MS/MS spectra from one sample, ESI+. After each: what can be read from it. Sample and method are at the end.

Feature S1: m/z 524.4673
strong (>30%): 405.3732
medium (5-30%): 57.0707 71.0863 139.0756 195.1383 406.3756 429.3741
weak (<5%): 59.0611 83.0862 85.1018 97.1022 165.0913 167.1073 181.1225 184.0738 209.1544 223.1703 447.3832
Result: Low-mass fragments fit 71.0863 C5H11+, 57.0707 C4H9+. Formula candidates: C32H62NO4+, score 0.68. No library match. Observed at 390 s.

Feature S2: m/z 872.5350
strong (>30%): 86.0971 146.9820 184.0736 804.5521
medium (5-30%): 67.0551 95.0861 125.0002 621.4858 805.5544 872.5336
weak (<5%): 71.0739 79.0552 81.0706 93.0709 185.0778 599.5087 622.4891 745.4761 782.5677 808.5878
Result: Ion formula probably C47H80NNaO10P+. This ion alone may not settle the call. Observed at 397 s.

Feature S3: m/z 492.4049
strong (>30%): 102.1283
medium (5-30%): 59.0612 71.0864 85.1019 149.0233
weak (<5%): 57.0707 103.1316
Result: Ion formula probably C30H54NO4+. Observed at 399 s.

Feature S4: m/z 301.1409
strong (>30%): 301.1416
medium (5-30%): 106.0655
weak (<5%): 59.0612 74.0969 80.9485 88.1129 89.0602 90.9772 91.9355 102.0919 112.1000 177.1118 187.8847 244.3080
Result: Ion formula probably C13H21N2O6+. The call may need more than this one scan. Observed at 401 s.

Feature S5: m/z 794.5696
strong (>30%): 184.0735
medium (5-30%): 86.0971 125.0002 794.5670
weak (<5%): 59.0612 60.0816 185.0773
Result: Assigned ions: 125.0002 C2H6O4P+, 86.0971 C5H12N+. Ion formula probably C45H81NO8P+. Observed at 405 s.

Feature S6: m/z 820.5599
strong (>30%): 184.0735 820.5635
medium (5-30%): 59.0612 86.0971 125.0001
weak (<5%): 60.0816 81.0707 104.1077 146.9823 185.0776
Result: Low-mass fragments fit 86.0971 C5H12N+, 59.0612 C2H7N2+. No confident formula. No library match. Observed at 409 s.

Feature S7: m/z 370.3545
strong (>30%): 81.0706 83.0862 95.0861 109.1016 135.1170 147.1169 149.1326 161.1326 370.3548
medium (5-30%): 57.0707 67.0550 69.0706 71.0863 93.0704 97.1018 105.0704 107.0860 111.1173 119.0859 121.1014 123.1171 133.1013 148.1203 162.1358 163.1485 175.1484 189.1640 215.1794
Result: The ion is C27H45+. Likely class: Steroids and steroid derivatives. What was isolated is the M+1 isotope of that ion. Observed at 412 s.

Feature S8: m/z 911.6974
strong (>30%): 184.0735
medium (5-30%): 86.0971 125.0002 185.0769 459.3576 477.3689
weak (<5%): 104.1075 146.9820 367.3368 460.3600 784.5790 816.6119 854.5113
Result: Main product ions: 125.0002 C2H6O4P+, 86.0971 C5H12N+. Likely the lipid SM 50:9;O2 (C55H95N2O6P, [M+H]+). Observed at 413 s.

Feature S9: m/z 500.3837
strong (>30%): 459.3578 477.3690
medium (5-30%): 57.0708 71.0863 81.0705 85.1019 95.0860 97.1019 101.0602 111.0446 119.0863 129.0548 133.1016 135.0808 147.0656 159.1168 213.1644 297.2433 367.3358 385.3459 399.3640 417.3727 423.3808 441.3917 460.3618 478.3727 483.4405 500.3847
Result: Low-mass fragments fit 85.1019 C6H13+, 71.0863 C5H11+, 57.0708 C4H9+. No confident formula. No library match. Observed at 413 s.

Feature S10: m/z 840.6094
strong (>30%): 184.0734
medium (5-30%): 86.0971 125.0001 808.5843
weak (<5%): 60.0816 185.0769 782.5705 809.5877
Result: Ion formula probably C47H87NO9P+. Observed at 414 s.

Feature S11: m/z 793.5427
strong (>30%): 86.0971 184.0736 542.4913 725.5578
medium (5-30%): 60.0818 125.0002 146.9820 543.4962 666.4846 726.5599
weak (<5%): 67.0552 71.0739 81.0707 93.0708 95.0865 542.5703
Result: Low-mass fragments fit 86.0971 C5H12N+, 60.0818 C3H10N+. No confident formula. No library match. Observed at 415 s.

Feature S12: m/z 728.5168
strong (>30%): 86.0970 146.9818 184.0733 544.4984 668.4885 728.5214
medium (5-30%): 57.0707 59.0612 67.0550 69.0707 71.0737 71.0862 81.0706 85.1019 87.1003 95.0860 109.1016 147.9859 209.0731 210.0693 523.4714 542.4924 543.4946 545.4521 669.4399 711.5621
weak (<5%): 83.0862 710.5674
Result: Peaks explained: 146.9818 C2H5NaO4P+, 86.0970 C5H12N+, 71.0862 C5H11+. C38H76NNaO8P+; most likely C38H76NO8P as [M+Na]+. No structure assigned. Likely class: Glycerophospholipids. Observed at 421 s.

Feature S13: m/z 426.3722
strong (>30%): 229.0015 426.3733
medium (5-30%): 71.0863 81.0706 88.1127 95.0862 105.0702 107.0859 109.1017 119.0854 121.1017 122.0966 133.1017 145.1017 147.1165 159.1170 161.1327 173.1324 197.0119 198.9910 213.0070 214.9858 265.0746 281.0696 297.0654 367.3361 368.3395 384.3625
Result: Neutral losses: C2H2O to 384.3625. Ion formula probably C29H48NO+. This scan alone may not settle the call. Observed at 428 s.

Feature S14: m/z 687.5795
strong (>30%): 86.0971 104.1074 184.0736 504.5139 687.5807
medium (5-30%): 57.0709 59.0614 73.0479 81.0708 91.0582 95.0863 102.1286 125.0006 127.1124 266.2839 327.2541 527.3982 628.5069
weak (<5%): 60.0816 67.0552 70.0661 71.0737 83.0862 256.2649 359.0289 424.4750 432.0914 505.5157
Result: Neutral losses: C3H9N to 628.5069. Ion formula probably C39H80N2O5P+. Observed at 430 s.

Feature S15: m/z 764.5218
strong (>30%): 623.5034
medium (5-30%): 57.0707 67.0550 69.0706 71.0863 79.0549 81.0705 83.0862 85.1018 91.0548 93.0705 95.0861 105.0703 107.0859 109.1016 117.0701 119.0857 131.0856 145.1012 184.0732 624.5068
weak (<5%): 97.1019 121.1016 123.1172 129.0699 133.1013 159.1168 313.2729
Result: Neutral losses: C2H8NO4P to 623.5034. Main product ions: 95.0861 C7H11+, 91.0548 C7H7+, 81.0705 C6H9+, 67.0550 C5H7+. The ion is C43H75NO8P+. Likely class: Glycerophospholipids. Observed at 436 s.

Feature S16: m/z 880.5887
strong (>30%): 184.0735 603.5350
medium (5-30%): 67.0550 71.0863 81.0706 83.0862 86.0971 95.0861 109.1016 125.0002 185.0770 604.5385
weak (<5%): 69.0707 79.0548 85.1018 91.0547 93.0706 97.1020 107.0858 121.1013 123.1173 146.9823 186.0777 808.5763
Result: The ion is C45H87NO13P+. Likely class: Glycerophospholipids. This scan alone may not settle the call. Observed at 448 s.

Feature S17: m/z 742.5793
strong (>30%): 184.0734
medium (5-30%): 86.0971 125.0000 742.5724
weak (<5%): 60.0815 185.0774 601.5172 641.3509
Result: Fragment formulas: 125.0000 C2H6O4P+, 86.0971 C5H12N+. Likely the lipid PC O-34:3 (C42H80NO7P, [M+H]+). Observed at 457 s.

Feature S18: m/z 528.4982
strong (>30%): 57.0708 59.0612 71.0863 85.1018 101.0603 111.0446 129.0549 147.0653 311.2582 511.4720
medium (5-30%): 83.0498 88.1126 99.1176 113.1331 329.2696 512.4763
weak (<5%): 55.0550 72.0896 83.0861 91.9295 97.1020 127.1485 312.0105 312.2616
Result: Neutral losses: NH3 to 511.4720. C32H66NO4+; most likely C32H62O4 as [M+NH4]+. No structure assigned. Likely class: Fatty Acyls. Observed at 471 s.
Structure candidates for C32H62O4 [M+NH4]+, most likely first: 0.16 bis(11-methyldodecyl) hexanedioate, CC(C)CCCCCCCCCCOC(=O)CCCCC(=O)OCCCCCCCCCCC(C)C; 0.12 ditridecyl hexanedioate, CCCCCCCCCCCCCOC(=O)CCCCC(=O)OCCCCCCCCCCCCC; 0.72 other

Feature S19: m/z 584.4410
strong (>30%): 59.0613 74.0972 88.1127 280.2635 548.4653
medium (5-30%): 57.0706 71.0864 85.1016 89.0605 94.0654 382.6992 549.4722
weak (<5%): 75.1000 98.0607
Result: Neutral losses: HCl to 548.4653. Low-mass fragments fit 88.1127 C5H14N+, 74.0972 C4H12N+, 59.0613 C2H7N2+. No confident formula. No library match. Observed at 471 s.

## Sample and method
Species: Homo sapiens
Study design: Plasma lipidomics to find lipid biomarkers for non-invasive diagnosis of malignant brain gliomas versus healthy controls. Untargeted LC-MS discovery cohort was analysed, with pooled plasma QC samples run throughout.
Sample: extract: chloroform/methanol (2:1); material: plasma
Project: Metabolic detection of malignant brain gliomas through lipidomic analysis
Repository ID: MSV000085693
